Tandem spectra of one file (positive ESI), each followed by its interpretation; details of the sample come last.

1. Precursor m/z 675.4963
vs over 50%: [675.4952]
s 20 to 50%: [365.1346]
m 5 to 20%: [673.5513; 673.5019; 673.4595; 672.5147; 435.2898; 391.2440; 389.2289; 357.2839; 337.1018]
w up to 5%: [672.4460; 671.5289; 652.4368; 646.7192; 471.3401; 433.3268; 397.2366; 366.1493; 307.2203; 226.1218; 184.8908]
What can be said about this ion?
Composition C42H68NaO5+; not identified further. Another ion of the same compound would help confirm this. Eluted at 564 s.

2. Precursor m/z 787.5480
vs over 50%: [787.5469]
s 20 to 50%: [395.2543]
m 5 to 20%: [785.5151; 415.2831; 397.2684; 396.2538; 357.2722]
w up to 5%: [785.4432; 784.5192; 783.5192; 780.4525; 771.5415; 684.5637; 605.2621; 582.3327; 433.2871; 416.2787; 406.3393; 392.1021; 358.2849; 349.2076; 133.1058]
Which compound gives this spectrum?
Tentative composition C48H76NaO7+. Another ion of the same compound would help confirm this. Eluted at 464 s.

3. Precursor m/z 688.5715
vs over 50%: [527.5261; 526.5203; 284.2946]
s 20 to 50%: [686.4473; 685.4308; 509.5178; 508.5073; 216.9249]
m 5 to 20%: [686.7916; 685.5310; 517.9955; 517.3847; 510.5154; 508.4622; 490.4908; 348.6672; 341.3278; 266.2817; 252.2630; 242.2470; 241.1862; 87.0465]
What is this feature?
Tentative composition C39H78NO8+. Class: Sphingolipids. (p = 0.89). Eluted at 528 s.
Annotated peaks: 242.2470 = C15H32NO+; 284.2946 = C18H38NO+; 508.4622 = C36H60O+•; 508.5073 = C33H66NO2+; 526.5203 = C33H68NO3+

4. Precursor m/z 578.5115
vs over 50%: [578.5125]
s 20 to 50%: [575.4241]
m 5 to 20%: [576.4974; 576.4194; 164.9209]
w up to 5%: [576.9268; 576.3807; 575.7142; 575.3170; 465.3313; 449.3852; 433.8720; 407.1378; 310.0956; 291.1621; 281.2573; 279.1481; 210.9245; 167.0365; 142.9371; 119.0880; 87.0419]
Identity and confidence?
Composition C34H69NNaO4+; not identified further. Another ion of the same compound would help confirm this. Eluted at 562 s.

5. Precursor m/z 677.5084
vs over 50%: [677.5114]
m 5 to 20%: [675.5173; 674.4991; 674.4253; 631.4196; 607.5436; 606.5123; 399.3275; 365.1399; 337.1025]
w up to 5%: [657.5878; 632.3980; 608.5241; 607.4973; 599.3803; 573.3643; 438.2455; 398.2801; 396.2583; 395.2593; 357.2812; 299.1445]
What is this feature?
Tentative composition C42H70NaO5+. Another ion of the same compound would help confirm this. Eluted at 591 s.

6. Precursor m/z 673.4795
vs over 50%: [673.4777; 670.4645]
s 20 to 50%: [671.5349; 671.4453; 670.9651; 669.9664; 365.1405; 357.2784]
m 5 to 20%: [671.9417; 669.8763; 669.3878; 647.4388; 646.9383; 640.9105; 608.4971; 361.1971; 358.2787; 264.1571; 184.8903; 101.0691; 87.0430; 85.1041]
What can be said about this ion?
By mass alone: 87.0430 C4H7O2+. Eluted at 543 s.

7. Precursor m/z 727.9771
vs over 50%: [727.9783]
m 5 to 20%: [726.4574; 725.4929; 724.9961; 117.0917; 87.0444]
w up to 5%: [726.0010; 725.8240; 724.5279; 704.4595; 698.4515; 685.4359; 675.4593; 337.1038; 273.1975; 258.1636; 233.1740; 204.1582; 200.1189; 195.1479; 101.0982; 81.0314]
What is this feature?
By mass alone: 117.0917 C6H13O2+, 87.0444 C4H7O2+. Eluted at 513 s.

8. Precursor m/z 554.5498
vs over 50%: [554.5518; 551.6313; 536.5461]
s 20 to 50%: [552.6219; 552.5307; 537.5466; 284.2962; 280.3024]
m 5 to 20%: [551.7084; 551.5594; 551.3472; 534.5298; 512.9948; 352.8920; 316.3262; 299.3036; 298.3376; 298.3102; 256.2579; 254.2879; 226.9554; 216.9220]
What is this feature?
Tentative composition C35H72NO3+. Eluted at 620 s.

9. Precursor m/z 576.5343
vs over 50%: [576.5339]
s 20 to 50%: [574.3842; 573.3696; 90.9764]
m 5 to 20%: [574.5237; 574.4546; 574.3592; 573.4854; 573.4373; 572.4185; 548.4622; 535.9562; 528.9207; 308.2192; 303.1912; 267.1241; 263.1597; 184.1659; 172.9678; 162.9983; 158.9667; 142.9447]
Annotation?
Tentative composition C35H71NNaO3+. Another ion of the same compound would help confirm this. Eluted at 620 s.

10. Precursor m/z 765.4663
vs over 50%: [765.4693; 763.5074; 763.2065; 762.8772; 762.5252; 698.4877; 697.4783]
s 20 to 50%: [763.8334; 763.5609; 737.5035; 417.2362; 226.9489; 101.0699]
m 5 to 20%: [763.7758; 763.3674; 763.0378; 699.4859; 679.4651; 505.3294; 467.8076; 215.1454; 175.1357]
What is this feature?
Precursor loses C3H2O3 to 679.4651. By mass alone: 101.0699 C4H9N2O+. Eluted at 564 s.

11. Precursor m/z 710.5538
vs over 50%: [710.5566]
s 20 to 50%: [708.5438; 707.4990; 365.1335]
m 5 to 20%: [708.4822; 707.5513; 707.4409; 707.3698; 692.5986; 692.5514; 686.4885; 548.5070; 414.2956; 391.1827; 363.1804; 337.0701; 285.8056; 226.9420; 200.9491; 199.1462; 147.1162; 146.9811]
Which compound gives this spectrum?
By mass alone: 147.1162 C11H15+. Eluted at 524 s.

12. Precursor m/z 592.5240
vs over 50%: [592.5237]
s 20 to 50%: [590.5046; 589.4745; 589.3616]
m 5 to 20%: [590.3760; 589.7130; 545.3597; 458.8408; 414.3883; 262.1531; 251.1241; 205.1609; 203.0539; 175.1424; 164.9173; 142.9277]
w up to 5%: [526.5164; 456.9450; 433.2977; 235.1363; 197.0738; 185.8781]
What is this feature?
Tentative composition C35H71NNaO4+. Another ion of the same compound would help confirm this. Eluted at 576 s.

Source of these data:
Organism: Homo sapiens
Acquired on: maXis
Sample metadata: material: feces
Dataset: Danone fermentation study
